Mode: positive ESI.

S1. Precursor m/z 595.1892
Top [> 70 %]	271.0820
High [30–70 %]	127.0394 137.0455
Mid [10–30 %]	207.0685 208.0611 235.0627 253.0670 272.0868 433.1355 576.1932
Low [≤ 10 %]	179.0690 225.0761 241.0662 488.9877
Precursor loses C6H10O5 to 433.1355, C12H20O10 to 271.0820. Small ions: 127.0394 C6H7O3+. No confident formula. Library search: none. Retention 1.5 min.

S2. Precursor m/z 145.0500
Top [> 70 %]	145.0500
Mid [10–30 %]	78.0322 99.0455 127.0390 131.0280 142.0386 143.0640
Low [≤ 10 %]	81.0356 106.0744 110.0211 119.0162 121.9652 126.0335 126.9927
The ion is C6H9O4+. Retention 1.5 min.

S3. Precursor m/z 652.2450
Top [> 70 %]	310.1267
Mid [10–30 %]	132.0789 264.1251 292.1184 [C15H18NO5+] 472.1720 [C25H28O9+•] 634.2360 [C27H40NO16+] 652.2445 [precursor]
Low [≤ 10 %]	166.0834 167.0909 [C6H15O5+] 178.0863 [C10H12NO2+] 244.1024 [C7H18NO8+] 455.1176 473.1795 [C25H29O9+] 635.2527
Ion formula probably C27H42NO17+. (p = 0.58). Retention 1.5 min.

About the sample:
Species: Mus musculus
Mass spectrometer: Bruker impact HD (Q-TOF)
Preparation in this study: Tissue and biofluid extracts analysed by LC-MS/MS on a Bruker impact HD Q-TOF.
Material: maternal liver
Treatment: saline (vehicle control)
Time: embryonic day 17.5
Project: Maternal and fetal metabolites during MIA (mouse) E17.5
Keywords: Microbiome, pregnancy, fetomaternal
